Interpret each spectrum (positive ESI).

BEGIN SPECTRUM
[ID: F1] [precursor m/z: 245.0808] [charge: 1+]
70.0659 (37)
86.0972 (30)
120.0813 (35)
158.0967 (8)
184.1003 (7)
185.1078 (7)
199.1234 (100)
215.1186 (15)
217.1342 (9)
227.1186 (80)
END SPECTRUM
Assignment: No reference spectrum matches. No confident formula. Fragments with one fitting formula: 86.0972 C5H12N+, 70.0659 C4H8N+. Commonly read as 86.0972 (leucine or isoleucine immonium), 70.0659 (proline immonium), though other structures fit. RT = 11.0 min

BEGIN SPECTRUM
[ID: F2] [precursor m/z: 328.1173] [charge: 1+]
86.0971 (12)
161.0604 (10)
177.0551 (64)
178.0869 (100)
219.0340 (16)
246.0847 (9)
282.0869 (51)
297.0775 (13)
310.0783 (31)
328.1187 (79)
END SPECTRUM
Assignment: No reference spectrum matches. No confident formula. Losses from the precursor: CH5N to 297.0775. Fragments with one fitting formula: 86.0971 C5H12N+. RT = 11.1 min

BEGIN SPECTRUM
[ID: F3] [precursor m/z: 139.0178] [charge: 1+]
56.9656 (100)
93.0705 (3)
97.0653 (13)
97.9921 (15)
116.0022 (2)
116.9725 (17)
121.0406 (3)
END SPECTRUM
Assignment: Probably not a sample metabolite as such: calcium adduct ion, CaC4H7N2O+. Estimated probability 0.92. RT = 11.0 min

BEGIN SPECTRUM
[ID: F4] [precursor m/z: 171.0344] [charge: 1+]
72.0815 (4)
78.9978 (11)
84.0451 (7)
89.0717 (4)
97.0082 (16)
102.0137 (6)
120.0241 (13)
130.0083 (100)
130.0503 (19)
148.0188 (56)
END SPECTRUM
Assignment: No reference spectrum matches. No confident formula. Fragments with one fitting formula: 84.0451 C4H6NO+. RT = 11.0 min

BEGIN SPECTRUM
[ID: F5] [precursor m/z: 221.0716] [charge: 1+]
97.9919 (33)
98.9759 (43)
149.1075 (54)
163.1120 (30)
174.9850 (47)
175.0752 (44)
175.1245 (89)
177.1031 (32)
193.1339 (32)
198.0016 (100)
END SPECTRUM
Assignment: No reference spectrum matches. No confident formula. RT = 11.0 min

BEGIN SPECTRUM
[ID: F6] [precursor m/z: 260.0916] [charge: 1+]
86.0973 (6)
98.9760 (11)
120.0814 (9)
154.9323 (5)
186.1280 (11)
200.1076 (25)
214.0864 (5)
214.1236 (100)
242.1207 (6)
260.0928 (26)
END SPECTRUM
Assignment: Ion formula probably C14H14NO4+. Some main peaks are unassigned, so the spectrum may be mixed. RT = 11.0 min

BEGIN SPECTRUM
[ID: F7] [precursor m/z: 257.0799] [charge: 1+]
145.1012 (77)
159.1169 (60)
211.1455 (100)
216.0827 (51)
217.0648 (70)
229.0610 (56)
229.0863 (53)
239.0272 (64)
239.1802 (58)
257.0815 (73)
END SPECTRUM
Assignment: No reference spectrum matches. No confident formula. Losses from the precursor: CO to 229.0863. RT = 11.0 min

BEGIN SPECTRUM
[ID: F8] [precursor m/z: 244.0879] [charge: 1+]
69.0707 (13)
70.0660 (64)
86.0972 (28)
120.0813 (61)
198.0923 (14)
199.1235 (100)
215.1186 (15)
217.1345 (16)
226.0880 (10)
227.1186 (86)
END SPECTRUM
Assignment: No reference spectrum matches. No confident formula. RT = 10.9 min

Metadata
Source given for the study: cereal vinegar sediment (food)
MS platform: Q Exactive HF-X
Run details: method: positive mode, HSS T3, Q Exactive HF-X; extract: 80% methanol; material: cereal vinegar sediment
Title: LC-MS raw data for cereal vinegar sediments
Repository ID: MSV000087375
